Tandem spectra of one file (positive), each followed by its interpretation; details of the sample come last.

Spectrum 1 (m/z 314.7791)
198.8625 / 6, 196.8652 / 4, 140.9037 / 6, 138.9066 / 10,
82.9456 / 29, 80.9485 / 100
Reads as inorganic or metal-containing ion. Estimated probability 0.80. tR 0.7 min.

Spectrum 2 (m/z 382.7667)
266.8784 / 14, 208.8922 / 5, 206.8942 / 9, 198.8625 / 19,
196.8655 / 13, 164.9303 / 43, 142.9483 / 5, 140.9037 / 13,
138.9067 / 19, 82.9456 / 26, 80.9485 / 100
Reads as inorganic or metal-containing ion. Estimated probability 0.80. tR 0.7 min.

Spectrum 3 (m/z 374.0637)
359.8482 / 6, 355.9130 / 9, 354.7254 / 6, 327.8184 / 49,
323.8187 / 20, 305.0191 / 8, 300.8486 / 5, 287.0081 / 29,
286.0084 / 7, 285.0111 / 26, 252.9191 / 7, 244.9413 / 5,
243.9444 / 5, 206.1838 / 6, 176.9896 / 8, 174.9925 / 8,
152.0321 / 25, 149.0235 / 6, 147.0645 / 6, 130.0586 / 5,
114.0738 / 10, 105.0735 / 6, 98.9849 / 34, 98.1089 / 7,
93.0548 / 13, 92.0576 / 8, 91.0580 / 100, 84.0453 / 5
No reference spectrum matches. No formula scored well. Small ions: 93.0548 C3H9O3+, 84.0453 C4H6NO+. tR 1.0 min.

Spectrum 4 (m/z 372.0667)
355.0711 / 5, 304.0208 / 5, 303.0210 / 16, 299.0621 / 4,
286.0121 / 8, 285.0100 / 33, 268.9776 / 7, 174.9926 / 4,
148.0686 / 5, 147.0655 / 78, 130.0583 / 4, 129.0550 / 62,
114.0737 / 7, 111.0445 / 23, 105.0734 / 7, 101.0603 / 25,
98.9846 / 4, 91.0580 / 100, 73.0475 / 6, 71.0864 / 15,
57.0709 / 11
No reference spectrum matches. Formula candidates: C15H19NO6PS+, score 0.38. Small ions: 129.0550 C6H9O3+, 111.0445 C6H7O2+, 101.0603 C5H9O2+, 71.0864 C5H11+, 57.0709 C4H9+. tR 1.3 min.

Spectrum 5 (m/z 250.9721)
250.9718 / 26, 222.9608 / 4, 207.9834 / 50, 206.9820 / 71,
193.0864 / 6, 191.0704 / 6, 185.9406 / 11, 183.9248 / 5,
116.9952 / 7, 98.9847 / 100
Reads as inorganic or metal-containing ion. Estimated probability 0.80. tR 1.8 min.

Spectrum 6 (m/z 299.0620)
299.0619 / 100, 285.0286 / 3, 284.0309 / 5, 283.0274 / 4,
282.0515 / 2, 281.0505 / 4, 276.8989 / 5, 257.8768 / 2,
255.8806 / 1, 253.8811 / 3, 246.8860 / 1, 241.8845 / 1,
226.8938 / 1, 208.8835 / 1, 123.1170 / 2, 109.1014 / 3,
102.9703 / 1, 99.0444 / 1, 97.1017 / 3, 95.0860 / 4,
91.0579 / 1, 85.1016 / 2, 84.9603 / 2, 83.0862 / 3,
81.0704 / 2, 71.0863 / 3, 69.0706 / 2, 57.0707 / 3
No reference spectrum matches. No formula scored well. Small ions: 99.0444 C5H7O2+, 97.1017 C7H13+, 95.0860 C7H11+, 85.1016 C6H13+, 83.0862 C6H11+, 81.0704 C6H9+, 71.0863 C5H11+, 69.0706 C5H9+, 57.0707 C4H9+. tR 2.0 min.

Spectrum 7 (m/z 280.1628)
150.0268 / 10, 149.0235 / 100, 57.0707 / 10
Ion formula probably C16H23O4+. What was isolated is the M+1 isotope of that ion. Estimated probability 0.86. tR 2.2 min.

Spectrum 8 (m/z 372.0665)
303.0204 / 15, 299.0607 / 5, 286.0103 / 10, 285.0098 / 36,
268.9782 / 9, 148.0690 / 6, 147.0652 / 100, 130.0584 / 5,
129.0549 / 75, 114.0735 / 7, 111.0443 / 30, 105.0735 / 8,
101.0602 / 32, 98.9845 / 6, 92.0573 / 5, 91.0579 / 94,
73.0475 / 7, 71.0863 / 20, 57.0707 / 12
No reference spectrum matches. Formula candidates: C15H19NO6PS+, score 0.74. The first would be C15H18NO6PS as [M+H]+. Under C15H19NO6PS+: peaks explained: 129.0549 C6H9O3+, 111.0443 C6H7O2+, 105.0735 C5H13S+, 101.0602 C5H9O2+, 98.9845 H4O4P+, 91.0579 C4H11S+, 71.0863 C5H11+, 57.0707 C4H9+. tR 2.3 min.

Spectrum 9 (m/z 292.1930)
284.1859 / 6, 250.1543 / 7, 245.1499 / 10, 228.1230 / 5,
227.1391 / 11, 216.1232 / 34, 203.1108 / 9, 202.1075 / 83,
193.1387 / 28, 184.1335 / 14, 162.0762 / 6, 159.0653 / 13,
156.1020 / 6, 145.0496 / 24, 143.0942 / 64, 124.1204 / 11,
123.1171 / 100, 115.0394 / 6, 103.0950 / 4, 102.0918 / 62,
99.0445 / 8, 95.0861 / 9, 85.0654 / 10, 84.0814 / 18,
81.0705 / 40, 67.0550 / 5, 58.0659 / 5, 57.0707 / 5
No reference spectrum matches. No formula scored well. Small ions: 115.0394 C5H7O3+, 102.0918 C5H12NO+, 99.0445 C5H7O2+, 95.0861 C7H11+, 85.0654 C5H9O+, 84.0814 C5H10N+, 81.0705 C6H9+, 67.0550 C5H7+, 58.0659 C3H8N+, 57.0707 C4H9+. tR 2.6 min.

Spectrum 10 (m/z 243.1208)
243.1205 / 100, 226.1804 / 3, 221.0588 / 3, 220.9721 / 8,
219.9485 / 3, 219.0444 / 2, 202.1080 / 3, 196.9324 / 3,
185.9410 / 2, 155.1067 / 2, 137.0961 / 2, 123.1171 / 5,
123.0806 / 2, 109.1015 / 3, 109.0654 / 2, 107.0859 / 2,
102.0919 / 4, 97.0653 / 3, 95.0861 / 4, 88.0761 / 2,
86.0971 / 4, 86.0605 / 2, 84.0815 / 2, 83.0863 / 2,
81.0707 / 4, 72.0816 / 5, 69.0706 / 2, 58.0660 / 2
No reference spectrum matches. No formula scored well. Small ions: 107.0859 C8H11+, 102.0919 C5H12NO+, 88.0761 C4H10NO+, 86.0971 C5H12N+, 86.0605 C4H8NO+, 84.0815 C5H10N+, 83.0863 C6H11+, 81.0707 C6H9+, 72.0816 C4H10N+, 69.0706 C5H9+, 58.0660 C3H8N+. tR 2.7 min.

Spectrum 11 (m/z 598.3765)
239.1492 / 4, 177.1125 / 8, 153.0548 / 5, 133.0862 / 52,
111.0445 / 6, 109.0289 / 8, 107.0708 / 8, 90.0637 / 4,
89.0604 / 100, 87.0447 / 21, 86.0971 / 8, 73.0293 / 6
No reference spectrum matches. Formula candidates: C35H52NO7+, score 0.16. Small ions: 111.0445 C6H7O2+, 109.0289 C6H5O2+, 107.0708 C4H11O3+, 89.0604 C4H9O2+, 87.0447 C4H7O2+, 86.0971 C5H12N+, 73.0293 C3H5O2+. tR 3.0 min.

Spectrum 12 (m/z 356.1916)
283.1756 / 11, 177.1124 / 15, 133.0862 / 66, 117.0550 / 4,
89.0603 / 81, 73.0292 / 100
Ion C14H30NO9+, likely [M+NH4]+ of C14H26O9; structure open. Estimated probability 0.73. tR 3.0 min.
Peak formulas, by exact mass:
- 73.0292 = C3H5O2+
- 89.0603 = C4H9O2+
- 117.0550 = C5H9O3+
- 133.0862 = C6H13O3+
- 177.1124 = C8H17O4+
- 283.1756 = C12H27O7+
Chance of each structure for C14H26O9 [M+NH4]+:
- O=C(O)CCOCCOCCOCCOCCOCCC(=O)O, p=34%
- O=COCCOCCOCCOCCOCCOCCOC=O (in silico), p=6%
- not listed, p=60%

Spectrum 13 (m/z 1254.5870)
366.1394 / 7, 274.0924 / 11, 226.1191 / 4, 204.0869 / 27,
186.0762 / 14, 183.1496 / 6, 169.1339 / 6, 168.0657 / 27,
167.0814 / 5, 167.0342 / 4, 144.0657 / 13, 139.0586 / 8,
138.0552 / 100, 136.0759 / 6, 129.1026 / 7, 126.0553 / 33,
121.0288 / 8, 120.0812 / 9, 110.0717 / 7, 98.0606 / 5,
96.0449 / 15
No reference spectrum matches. No formula scored well. Small ions: 144.0657 C6H10NO3+, 129.1026 C6H13N2O+, 126.0553 C6H8NO2+, 120.0812 C8H10N+, 110.0717 C5H8N3+, 96.0449 C5H6NO+. tR 3.1 min.

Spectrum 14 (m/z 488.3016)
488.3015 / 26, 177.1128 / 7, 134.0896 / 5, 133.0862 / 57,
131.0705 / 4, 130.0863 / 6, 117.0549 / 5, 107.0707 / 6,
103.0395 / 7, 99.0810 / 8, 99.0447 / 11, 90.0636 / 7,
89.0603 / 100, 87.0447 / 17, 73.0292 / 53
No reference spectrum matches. Formula candidates: C28H42NO6+, score 0.73. Under C28H42NO6+: fragment formulas: 131.0705 C6H11O3+, 130.0863 C6H12NO2+, 117.0549 C5H9O3+, 107.0707 C4H11O3+, 103.0395 C4H7O3+, 99.0810 C6H11O+, 99.0447 C5H7O2+, 87.0447 C4H7O2+, 73.0292 C3H5O2+. tR 3.2 min.

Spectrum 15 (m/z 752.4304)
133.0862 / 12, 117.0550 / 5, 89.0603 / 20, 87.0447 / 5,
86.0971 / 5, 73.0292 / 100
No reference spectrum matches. No formula scored well. Small ions: 117.0550 C5H9O3+, 89.0603 C4H9O2+, 86.0971 C5H12N+, 73.0292 C3H5O2+. tR 3.2 min.

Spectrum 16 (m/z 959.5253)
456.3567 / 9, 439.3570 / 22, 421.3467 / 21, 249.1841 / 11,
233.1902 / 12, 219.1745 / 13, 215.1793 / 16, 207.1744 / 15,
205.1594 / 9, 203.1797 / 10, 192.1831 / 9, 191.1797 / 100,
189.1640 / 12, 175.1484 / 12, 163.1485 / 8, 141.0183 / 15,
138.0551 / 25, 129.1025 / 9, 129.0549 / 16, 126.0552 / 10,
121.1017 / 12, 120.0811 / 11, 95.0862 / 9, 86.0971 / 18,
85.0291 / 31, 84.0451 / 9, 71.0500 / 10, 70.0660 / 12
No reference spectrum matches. No formula scored well. Small ions: 163.1485 C12H19+, 121.1017 C9H13+, 120.0811 C8H10N+, 95.0862 C7H11+, 86.0971 C5H12N+, 85.0291 C4H5O2+, 84.0451 C4H6NO+, 71.0500 C4H7O+, 70.0660 C4H8N+. tR 3.3 min.

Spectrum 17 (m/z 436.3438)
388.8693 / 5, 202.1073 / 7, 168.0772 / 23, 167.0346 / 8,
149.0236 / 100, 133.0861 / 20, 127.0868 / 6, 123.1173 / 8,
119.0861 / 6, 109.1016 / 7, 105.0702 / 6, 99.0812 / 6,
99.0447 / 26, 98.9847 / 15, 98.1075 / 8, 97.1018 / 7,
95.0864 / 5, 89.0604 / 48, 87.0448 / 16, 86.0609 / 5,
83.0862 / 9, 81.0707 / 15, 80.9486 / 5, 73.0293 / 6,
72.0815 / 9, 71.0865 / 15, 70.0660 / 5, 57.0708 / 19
Ion formula probably C26H46NO4+. Likely class: Benzene and substituted derivatives. Estimated probability 0.79. tR 3.4 min.
Peak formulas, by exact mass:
- 57.0708 = C4H9+
- 70.0660 = C4H8N+
- 71.0865 = C5H11+
- 72.0815 = C4H10N+
- 73.0293 = C3H5O2+
- 81.0707 = C6H9+
- 83.0862 = C6H11+
- 86.0609 = C4H8NO+
- 87.0448 = C4H7O2+
- 95.0864 = C7H11+
- 97.1018 = C7H13+
- 99.0447 = C5H7O2+
- 99.0812 = C6H11O+
- 105.0702 = C8H9+
- 109.1016 = C8H13+
- 119.0861 = C9H11+
- 123.1173 = C9H15+
- 149.0236 = C8H5O3+
- 167.0346 = C8H7O4+
- 202.1073 = C9H16NO4+
Chance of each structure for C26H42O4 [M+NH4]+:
- Diisononyl phthalate, CC(C)CCCCCCOC(=O)c1ccccc1C(=O)OCCCCCCC(C)C, p=26%
- Dinonyl phthalate, CCCCCCCCCOC(=O)c1ccccc1C(=O)OCCCCCCCCC, p=3%
- not listed, p=71%

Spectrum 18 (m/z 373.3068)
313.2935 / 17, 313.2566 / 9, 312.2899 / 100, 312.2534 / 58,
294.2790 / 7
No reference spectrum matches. Formula candidates: C20H41N2O4+, score 0.52. The first would be C20H40N2O4 as [M+H]+. Under C20H41N2O4+: peaks explained: 312.2899 C19H38NO2+, 312.2534 C18H34NO3+, 294.2790 C19H36NO+. tR 3.4 min.

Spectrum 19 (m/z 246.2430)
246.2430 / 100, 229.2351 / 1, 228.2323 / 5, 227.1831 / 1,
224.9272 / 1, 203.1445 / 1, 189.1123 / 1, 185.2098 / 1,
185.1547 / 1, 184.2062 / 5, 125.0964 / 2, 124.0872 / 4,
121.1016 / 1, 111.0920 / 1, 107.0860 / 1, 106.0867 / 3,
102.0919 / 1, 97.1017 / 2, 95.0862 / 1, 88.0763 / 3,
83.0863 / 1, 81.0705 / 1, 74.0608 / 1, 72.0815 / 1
Ion formula C14H32NO2+; adduct and structure open. Estimated probability 0.99. tR 3.5 min.
Peak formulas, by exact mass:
- 72.0815 = C4H10N+
- 74.0608 = C3H8NO+
- 81.0705 = C6H9+
- 83.0863 = C6H11+
- 88.0763 = C4H10NO+
- 95.0862 = C7H11+
- 97.1017 = C7H13+
- 102.0919 = C5H12NO+
- 106.0867 = C4H12NO2+
- 107.0860 = C8H11+
- 121.1016 = C9H13+
- 125.0964 = C8H13O+
- 184.2062 = C12H26N+
- 228.2323 = C14H30NO+
- 246.2430 = C14H32NO2+ precursor
Chance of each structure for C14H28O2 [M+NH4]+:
- Myristic acid, CCCCCCCCCCCCCC(=O)O, p=30%
- not listed, p=70%

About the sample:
Instrument: Q Exactive Plus
Run type: pooled QC
Title: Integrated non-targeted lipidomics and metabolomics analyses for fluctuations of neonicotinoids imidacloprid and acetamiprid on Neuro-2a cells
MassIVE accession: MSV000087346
